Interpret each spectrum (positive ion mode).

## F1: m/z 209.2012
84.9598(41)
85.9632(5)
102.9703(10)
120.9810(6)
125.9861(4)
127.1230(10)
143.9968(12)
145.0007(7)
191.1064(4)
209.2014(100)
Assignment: Best ion formula, uncertain: C13H25N2+. This spectrum alone may not be enough to confirm it. Observed at 5.8 min.

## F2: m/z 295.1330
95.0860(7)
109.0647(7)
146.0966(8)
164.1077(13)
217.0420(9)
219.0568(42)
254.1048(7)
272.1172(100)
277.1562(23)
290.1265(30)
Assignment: Low-mass fragments fit 146.0966 C10H12N+, 109.0647 C7H9O+, 95.0860 C7H11+. No formula scored well. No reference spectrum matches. Observed at 5.9 min.

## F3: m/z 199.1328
106.9920(28)
119.0856(44) C9H11+
121.1012(100) C9H13+
123.0804(35) C8H11O+
125.0025(75)
139.1117(24) C9H15O+
145.1012(32) C11H13+
158.0029(30)
163.1117(48) C11H15O+
181.1223(34) C11H17O2+
Assignment: C11H19O3+; most likely C11H18O3 as [M+H]+. No structure assigned. (p = 0.86). Observed at 6.1 min.

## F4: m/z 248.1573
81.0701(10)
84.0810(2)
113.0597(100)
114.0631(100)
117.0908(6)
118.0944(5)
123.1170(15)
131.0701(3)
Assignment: No formula scored well. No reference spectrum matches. Observed at 6.1 min.

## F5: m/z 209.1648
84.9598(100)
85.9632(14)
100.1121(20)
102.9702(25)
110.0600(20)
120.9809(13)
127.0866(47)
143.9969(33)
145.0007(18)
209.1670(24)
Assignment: Composition C12H21N2O+; not identified further. Another ion of the same compound would help confirm this. Much of the strong signal is not assigned to this ion. Observed at 6.2 min.

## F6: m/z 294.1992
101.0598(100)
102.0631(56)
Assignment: C14H29O6+; most likely C14H28O6 as [M+H]+. No structure assigned. What was isolated is the M+1 isotope of that ion. (p = 0.76). Observed at 6.2 min.

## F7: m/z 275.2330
84.9598(9)
109.1013(25) C8H13+
119.0856(7) C9H11+
155.1068(24)
172.1333(100) C9H18NO2+
173.1174(61) C9H17O3+
210.9505(43)
228.9606(26)
230.1751(15) C12H24NO3+
234.1477(10)
Assignment: Best ion formula, uncertain: C14H31N2O3+. (p = 0.58). Observed at 6.3 min.

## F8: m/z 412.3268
89.0600(8) C4H9O2+
101.0594(6) C5H9O2+
103.0754(7) C5H11O2+
111.0804(6) C7H11O+
117.0911(100) C6H13O2+
175.1331(37) C9H19O3+
201.1114(7) C10H17O4+
233.1755(13)
251.1850(10) C12H27O5+
367.2696(29) C18H39O7+
Assignment: Best ion formula, uncertain: C20H46NO7+. (p = 0.59). Observed at 6.3 min.
Ranked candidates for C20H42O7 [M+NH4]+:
  CCOCC(C)OCC(C)OCC(C)OCC(C)OCC(C)OCC(C)O (0.32)
  CCOC(C)COC(C)COC(C)COC(C)COC(C)COC(C)CO (0.15)
  not listed (0.53)

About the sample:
Mass spectrometer: Q Exactive
Method: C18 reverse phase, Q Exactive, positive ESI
Run type: blank
Title: Lab ETNP 2017 and 2018
